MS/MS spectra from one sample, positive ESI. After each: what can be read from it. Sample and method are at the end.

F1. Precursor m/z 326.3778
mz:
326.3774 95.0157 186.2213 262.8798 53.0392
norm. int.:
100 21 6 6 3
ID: Best ion formula, uncertain: C22H48N+. This scan alone may not settle the call. Retention 630 s.

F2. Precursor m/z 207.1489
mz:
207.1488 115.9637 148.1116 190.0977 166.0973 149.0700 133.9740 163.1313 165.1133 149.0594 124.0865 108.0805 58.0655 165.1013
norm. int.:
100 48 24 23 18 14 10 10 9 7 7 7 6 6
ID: Mass differences fit C3H6 to 165.1013. Retention 344 s.

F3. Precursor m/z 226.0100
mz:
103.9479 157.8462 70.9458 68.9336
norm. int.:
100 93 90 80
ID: Likely inorganic or metal-containing ion. Retention 174 s.

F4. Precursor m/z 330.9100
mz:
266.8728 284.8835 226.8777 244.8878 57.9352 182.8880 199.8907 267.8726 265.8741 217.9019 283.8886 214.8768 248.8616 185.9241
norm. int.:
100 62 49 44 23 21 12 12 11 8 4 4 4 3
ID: Likely inorganic or metal-containing ion. Retention 360 s.

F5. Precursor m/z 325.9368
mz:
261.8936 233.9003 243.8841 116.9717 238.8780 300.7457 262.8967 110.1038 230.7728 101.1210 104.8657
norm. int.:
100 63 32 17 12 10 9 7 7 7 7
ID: Likely inorganic or metal-containing ion. Retention 317 s.

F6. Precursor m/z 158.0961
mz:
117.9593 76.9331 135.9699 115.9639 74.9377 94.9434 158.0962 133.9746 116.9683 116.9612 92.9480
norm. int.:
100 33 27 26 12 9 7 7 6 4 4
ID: Likely inorganic or metal-containing ion. Retention 362 s.

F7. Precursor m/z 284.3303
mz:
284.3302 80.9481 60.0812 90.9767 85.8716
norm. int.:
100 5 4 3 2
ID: The ion is C19H42N+. Retention 349 s.

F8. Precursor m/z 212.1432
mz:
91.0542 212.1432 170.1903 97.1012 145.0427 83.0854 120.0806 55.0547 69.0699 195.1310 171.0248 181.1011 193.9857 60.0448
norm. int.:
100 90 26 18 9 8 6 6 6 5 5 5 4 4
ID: Best ion formula, uncertain: C15H18N+. This spectrum alone may not be enough to confirm it. Retention 349 s.
Fragment ions: 55.0547 C4H7+; 69.0699 C5H9+; 83.0854 C6H11+; 91.0542 C7H7+; 97.1012 C7H13+; 120.0806 C8H10N+ loss of C7H8; 181.1011 C14H13+ loss of CH5N; 212.1432 C15H18N+ (precursor)

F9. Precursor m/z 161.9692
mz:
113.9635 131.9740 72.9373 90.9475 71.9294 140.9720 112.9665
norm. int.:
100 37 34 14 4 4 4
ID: Likely inorganic or metal-containing ion. Retention 361 s.

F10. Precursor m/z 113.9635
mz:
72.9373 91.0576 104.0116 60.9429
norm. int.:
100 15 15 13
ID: Likely inorganic or metal-containing ion. Retention 679 s.

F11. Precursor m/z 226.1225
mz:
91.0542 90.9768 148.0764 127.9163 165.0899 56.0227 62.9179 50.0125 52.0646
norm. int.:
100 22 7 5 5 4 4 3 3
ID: Best ion formula, uncertain: C15H16NO+. This spectrum alone may not be enough to confirm it. Retention 623 s.
Fragment ions: 91.0542 C7H7+; 148.0764 C9H10NO+ loss of C6H6

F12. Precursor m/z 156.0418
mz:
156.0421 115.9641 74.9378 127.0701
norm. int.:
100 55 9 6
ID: Likely inorganic or metal-containing ion. This scan alone may not settle the call. Retention 317 s.

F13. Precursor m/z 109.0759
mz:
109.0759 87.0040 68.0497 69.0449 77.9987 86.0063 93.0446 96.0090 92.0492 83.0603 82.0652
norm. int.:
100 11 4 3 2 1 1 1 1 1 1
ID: The ion is C6H9N2+. Retention 347 s.

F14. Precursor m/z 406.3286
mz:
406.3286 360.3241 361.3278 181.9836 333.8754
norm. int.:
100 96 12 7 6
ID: Best ion formula, uncertain: C23H45NNaO3+. Retention 651 s.
Chance of each structure for C23H45NO3 [M+Na]+: 11-(dodecanoylamino)undecanoic acid, CCCCCCCCCCCC(=O)NCCCCCCCCCCC(=O)O (0.13); Serinolamide A, CCCCCCCCCCCCCC=CCCC(=O)N(C)C(CO)COC (0.04); other (0.83)
Fragment ions: 360.3241 C22H43NNaO+ loss of CH2O2; 406.3286 C23H45NNaO3+ (precursor)

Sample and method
Instrument: Q Exactive
Sample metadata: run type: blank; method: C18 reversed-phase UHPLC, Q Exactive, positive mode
Data set: SEED - Rat Cecum
